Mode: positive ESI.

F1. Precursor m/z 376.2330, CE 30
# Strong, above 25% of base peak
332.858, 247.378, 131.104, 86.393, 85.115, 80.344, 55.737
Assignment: Best ion formula, uncertain: C18H34NO7+. A better scan would help confirm this. Much of the strong signal is not assigned to this ion. RT = 916 s

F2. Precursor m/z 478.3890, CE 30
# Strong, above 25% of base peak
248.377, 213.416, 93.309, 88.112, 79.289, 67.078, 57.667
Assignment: Composition C29H52NO4+; not identified further. A better scan would help confirm this. Much of the strong signal is not assigned to this ion. RT = 916 s

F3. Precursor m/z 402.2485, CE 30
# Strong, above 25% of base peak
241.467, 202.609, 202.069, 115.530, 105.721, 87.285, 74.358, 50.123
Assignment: Best ion formula, uncertain: C20H36NO7+. Another ion of the same compound would help confirm this. Much of the strong signal is not assigned to this ion. The spectrum may be mixed. RT = 916 s

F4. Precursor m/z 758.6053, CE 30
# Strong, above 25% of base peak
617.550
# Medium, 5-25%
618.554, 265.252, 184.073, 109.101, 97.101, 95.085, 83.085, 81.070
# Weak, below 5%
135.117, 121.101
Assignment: Fragments with one fitting formula: 109.101 C8H13+, 97.101 C7H13+, 95.085 C7H11+, 83.085 C6H11+, 81.070 C6H9+. No confident formula. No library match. The spectrum may be mixed. RT = 916 s

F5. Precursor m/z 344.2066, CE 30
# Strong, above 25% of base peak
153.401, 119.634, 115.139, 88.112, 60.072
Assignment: Best ion formula, uncertain: C17H30NO6+. Another ion of the same compound would help confirm this. Much of the strong signal is not assigned to this ion. RT = 916 s

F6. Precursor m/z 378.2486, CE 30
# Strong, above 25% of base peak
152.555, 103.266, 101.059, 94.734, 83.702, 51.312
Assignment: Composition C18H36NO7+; not identified further. A better scan would help confirm this. Much of the strong signal is not assigned to this ion. The spectrum may be mixed. RT = 916 s

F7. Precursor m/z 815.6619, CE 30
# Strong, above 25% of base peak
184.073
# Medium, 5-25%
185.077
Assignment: A weak lead: PC O-38:3, C46H88NO7P, [M+NH4]+. RT = 916 s.
Fragment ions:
  184.073: C5H15NO4P+

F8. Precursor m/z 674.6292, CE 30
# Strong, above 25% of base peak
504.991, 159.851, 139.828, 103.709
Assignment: Best ion formula, uncertain: C40H84NO6+. Another ion of the same compound would help confirm this. Much of the strong signal is not assigned to this ion. RT = 917 s

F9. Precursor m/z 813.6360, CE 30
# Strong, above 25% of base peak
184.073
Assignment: Best ion formula, uncertain: C44H89N2NaO7P+. The selected precursor is its M+2 isotope peak. RT = 917 s

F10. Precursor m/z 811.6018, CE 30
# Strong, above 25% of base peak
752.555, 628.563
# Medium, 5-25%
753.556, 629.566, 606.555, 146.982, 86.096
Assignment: Composition C44H86NNaO8P+; not identified further. The selected precursor is its M+1 isotope peak. The spectrum may be mixed. RT = 917 s

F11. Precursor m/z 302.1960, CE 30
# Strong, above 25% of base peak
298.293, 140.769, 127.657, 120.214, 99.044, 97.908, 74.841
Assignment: Best ion formula, uncertain: C15H28NO5+. Much of the strong signal is not assigned to this ion. RT = 918 s

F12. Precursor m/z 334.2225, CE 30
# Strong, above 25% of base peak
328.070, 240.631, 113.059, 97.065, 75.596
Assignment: Composition C16H32NO6+; not identified further. A better scan would help confirm this. Much of the strong signal is not assigned to this ion. The spectrum may be mixed. RT = 918 s

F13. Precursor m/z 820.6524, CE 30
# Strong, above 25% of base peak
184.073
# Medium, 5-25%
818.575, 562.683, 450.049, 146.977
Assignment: Best ion formula, uncertain: C44H91N3O8P+. Another ion of the same compound would help confirm this. RT = 918 s.
Fragment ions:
  184.073: C5H15NO4P+

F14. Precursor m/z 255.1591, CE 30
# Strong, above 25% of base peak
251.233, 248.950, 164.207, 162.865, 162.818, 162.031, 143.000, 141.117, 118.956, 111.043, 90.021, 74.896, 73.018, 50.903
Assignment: Best ion formula, uncertain: C14H23O4+. A better scan would help confirm this. Much of the strong signal is not assigned to this ion. The spectrum may be mixed. RT = 918 s

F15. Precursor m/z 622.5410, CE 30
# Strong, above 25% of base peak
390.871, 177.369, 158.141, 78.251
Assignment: Best ion formula, uncertain: C38H72NO5+. A better scan would help confirm this. Much of the strong signal is not assigned to this ion. RT = 918 s

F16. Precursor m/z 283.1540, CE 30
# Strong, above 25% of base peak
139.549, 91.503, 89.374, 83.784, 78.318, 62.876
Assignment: Best ion formula, uncertain: C15H23O5+. Another ion of the same compound would help confirm this. Much of the strong signal is not assigned to this ion. RT = 918 s

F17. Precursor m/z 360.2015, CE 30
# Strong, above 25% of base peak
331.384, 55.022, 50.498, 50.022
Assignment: Best ion formula, uncertain: C17H30NO7+. Another ion of the same compound would help confirm this. Much of the strong signal is not assigned to this ion. RT = 918 s

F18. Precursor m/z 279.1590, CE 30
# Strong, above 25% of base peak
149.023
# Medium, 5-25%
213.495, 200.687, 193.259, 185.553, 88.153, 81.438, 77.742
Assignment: Composition C16H23O4+; not identified further. Likely class: Benzene and substituted derivatives. A better scan would help confirm this. RT = 919 s.
Fragment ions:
  149.023: C8H5O3+
Chance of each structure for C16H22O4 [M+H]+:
  Dibutyl phthalate, CCCCOC(=O)c1ccccc1C(=O)OCCCC, p=0.23
  Octyl hydrogen phthalate, CCCCCCCCOC(=O)c1ccccc1C(=O)O, p=0.04
  Diisobutyl phthalate, CC(C)COC(=O)c1ccccc1C(=O)OCC(C)C, p=0.04
  other, p=0.69

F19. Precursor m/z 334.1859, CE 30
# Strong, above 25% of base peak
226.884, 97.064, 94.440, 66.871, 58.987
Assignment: Composition C15H28NO7+; not identified further. A better scan would help confirm this. Much of the strong signal is not assigned to this ion. RT = 919 s

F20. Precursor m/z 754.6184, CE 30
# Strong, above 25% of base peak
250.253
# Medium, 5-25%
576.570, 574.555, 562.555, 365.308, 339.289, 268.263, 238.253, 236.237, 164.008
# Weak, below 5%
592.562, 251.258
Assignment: A weak lead: HexCer 38:2;O2, C44H83NO8, [M+H]+. The spectrum may be mixed. RT = 919 s.
Fragment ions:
  576.570: C38H74NO2+
  574.555: C38H72NO2+
  562.555: C37H72NO2+
  339.289: C21H39O3+
  268.263: C17H34NO+
  250.253: C17H32N+
  238.253: C16H32N+
  236.237: C16H30N+

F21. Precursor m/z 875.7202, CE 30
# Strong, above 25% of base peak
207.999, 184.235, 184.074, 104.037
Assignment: A weak lead: PC 41:1, C49H96NO8P, [M+NH4]+. A better scan would help confirm this. RT = 919 s.
Fragment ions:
  184.074: C5H15NO4P+
  104.037: C6H4N2+•

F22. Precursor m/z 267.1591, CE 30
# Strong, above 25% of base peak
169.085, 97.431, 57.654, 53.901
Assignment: Composition C15H23O4+; not identified further. A better scan would help confirm this. Much of the strong signal is not assigned to this ion. RT = 919 s

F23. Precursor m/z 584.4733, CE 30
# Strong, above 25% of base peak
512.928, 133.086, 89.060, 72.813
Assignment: C30H66NO9+; most likely C30H62O9 as [M+NH4]+. No structure assigned. RT = 919 s.
Fragment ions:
  133.086: C6H13O3+
  89.060: C4H9O2+
Chance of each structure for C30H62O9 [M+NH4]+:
  CCCCCCCCCCCCCCOCCOCCOCCOCCOCCOCCOCCOCCO, p=0.34
  CCCCCCCCOCCOCCOCCOCCOCCOCCOCCOCCOCCCCCC, p=0.06
  CCCCCCCOCCOCCOCCOCCOCCOCCOCCOCCOCCCCCCC, p=0.05
  other, p=0.55

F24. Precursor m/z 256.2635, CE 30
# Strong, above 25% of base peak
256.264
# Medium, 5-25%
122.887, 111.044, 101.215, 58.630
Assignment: Best ion formula, uncertain: C16H34NO+. May be an in-source fragment. RT = 919 s

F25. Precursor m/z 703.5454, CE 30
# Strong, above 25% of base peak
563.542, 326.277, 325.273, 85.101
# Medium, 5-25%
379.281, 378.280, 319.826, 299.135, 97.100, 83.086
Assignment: Best ion formula, uncertain: C39H77NO7P+. The selected precursor is its M+1 isotope peak. RT = 919 s

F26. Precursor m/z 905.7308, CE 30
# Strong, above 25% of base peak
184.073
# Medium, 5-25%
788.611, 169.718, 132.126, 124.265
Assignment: Probably PS O-44:1, C50H98NO9P, as [M+NH4]+. RT = 919 s.
Fragment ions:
  184.073: C5H15NO4P+

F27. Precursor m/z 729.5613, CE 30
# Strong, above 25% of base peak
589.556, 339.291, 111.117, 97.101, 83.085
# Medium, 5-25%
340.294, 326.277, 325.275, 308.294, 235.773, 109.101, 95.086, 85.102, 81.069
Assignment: Composition C41H79NO7P+; not identified further. Likely class: Glycerophospholipids. The selected precursor is its M+1 isotope peak. RT = 919 s

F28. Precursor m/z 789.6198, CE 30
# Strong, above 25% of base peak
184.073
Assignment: Lipid PC 36:1 (C44H86NO8P, [M+H]+); chains and positions are not fixed. The selected precursor is its M+1 isotope peak. The spectrum may be mixed. RT = 920 s

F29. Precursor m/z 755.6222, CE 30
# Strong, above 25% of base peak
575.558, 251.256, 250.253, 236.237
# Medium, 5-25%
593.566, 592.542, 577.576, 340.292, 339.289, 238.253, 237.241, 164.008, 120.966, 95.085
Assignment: Probably HexCer 38:2;O2, C44H83NO8, as [M+H]+. The selected precursor is its M+1 isotope peak. The spectrum may be mixed. RT = 920 s

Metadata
MS platform: Thermo Orbitrap ID-X Tribrid
Method: positive mode lipidomics, C18
Run type: pooled QC
Sample: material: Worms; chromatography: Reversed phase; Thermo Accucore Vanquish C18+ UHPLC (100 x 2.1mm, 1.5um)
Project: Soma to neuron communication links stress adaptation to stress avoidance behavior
